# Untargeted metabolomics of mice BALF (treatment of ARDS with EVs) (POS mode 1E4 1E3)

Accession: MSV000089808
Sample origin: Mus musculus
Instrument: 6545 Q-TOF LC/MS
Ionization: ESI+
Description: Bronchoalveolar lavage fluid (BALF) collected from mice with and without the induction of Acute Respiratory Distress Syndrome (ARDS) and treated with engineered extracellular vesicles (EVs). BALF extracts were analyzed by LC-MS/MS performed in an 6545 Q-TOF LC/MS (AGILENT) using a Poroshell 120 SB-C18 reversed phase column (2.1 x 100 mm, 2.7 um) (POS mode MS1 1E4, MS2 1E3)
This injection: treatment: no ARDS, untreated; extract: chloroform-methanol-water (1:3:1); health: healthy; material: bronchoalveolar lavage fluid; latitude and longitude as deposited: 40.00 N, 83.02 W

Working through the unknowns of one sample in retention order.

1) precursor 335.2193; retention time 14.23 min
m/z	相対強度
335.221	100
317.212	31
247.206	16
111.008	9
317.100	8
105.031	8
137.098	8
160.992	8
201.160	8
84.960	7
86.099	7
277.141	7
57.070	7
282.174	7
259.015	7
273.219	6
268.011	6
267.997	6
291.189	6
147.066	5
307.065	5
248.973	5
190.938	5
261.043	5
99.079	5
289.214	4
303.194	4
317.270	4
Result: Tentative composition C18H32NaO4+. This scan alone may not settle the call.

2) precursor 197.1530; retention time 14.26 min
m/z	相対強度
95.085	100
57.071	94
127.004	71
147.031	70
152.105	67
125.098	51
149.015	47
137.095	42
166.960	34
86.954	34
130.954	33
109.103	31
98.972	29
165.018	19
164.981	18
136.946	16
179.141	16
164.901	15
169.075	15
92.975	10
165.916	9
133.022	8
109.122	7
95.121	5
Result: Losses from the precursor: H2O to 179.141. No confident formula. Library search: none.

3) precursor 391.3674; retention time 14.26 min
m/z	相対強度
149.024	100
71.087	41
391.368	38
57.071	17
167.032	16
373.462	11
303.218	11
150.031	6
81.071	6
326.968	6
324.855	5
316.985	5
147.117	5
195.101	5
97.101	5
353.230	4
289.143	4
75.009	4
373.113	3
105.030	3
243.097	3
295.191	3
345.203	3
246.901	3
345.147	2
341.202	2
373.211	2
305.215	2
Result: Tentative composition C23H48N2NaO+. Another ion of the same compound would help confirm this.

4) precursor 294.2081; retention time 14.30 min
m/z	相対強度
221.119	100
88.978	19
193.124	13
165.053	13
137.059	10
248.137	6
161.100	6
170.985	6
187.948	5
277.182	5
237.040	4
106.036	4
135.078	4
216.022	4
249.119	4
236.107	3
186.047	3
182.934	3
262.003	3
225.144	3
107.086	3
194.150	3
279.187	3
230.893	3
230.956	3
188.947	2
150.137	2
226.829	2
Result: Tentative composition C17H28NO3+.

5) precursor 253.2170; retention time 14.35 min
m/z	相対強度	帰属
83.086	100	C6H11+ (C10H18O2 lost)
57.070	86	C4H9+ (C12H20O2 lost)
111.078	71
161.134	61
217.195	47	C16H25+ (2 H2O lost)
81.069	41
69.071	38	C5H9+ (C11H20O2 lost)
235.205	37	C16H27O+ (H2O lost)
95.085	29	C7H11+ (C9H18O2 lost)
141.094	26
135.118	26	C10H15+ (C6H14O2 lost)
147.117	25
190.919	24
115.076	23	C6H11O2+ (C10H18 lost)
91.055	21
153.127	21	C10H17O+ (C6H12O lost)
77.037	21
123.118	20	C9H15+ (C7H14O2 lost)
133.101	20	C10H13+ (C6H16O2 lost)
55.054	19	C4H7+ (C12H22O2 lost)
175.150	18
143.110	17
85.064	16
71.086	16	C5H11+ (C11H18O2 lost)
107.082	15
84.959	15
197.116	15
129.086	13
Result: Tentative composition C16H29O2+. This scan alone may not settle the call.

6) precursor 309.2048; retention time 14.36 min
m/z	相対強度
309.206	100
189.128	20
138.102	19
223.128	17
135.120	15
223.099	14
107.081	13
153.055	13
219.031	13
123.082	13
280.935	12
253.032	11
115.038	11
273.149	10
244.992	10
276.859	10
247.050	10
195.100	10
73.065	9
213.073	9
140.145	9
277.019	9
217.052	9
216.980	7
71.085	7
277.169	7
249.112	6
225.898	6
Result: No confident formula. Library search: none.

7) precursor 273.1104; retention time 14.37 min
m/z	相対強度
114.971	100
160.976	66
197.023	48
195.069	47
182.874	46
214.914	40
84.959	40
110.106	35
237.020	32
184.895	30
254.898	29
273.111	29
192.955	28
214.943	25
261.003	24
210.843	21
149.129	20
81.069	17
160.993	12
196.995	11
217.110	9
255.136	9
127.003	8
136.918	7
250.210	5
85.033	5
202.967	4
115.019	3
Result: No confident formula. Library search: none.

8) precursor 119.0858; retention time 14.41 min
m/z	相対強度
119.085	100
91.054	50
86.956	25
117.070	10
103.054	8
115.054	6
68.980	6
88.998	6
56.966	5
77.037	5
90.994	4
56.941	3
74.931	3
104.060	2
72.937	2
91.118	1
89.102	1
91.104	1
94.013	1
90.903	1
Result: Ion formula C9H11+; adduct and structure open.

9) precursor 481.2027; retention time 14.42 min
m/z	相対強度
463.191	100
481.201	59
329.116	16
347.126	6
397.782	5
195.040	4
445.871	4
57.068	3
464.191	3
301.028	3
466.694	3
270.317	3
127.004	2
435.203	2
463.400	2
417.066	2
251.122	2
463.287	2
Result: Losses from the precursor: H2O to 463.191. Tentative formulas, best first: C23H33N2O7S+ (score 0.34, explains 48%). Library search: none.

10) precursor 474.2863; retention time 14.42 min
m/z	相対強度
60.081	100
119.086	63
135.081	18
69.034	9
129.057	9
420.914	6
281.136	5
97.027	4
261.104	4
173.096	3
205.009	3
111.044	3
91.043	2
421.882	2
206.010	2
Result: No confident formula. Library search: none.

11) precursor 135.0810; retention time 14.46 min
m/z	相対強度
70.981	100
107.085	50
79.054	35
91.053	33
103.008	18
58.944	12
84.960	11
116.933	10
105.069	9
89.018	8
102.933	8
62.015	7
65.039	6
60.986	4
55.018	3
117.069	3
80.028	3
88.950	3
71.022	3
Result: Ion C9H11O+, likely [M+H]+ of C9H10O; structure open. Much of the strong signal is not assigned to this ion.

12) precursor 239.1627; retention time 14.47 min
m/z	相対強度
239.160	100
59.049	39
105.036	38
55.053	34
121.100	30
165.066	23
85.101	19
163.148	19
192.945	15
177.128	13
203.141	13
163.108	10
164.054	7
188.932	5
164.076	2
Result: Losses from the precursor: 2 H2O to 203.141. No confident formula. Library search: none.

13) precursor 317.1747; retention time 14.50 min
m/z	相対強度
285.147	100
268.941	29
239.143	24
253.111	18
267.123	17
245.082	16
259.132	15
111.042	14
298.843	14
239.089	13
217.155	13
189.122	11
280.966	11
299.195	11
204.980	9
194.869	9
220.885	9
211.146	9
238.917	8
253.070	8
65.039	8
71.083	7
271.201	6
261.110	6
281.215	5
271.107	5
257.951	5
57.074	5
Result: Losses from the precursor: CH4O to 285.147. No confident formula. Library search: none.

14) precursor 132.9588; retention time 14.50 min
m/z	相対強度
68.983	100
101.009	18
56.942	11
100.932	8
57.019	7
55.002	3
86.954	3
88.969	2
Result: Likely inorganic or metal-containing ion.

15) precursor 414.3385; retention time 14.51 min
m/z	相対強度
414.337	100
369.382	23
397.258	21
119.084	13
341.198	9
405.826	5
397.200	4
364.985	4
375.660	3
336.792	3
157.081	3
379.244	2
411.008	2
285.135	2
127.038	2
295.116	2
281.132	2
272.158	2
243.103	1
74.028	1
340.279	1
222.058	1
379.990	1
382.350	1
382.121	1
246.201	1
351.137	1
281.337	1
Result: Tentative composition C27H44NO2+.

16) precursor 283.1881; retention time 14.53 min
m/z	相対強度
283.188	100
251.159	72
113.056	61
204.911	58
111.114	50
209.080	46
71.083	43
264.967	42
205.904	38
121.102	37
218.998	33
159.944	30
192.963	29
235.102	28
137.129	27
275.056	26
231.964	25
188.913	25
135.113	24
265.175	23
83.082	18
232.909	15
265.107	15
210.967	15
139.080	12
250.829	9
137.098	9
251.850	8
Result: Tentative composition C11H27N2O6+. This spectrum alone may not be enough to confirm it. Much of the strong signal is not assigned to this ion.

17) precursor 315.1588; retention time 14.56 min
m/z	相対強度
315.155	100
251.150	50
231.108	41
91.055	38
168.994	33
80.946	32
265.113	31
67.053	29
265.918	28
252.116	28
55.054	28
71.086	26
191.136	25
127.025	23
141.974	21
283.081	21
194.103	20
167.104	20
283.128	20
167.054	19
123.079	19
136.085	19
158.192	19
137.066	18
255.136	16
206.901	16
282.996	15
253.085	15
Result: Losses from the precursor: C2H4O2 to 255.136. No confident formula. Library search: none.

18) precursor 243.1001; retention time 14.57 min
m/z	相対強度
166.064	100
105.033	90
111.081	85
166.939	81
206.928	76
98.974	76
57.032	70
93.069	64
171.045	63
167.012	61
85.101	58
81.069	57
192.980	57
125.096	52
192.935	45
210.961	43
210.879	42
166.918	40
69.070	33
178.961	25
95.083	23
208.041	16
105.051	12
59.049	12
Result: No confident formula. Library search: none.

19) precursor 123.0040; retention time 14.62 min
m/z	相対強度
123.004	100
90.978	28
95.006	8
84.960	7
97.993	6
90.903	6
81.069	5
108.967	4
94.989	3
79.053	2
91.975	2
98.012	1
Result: Likely inorganic or metal-containing ion.
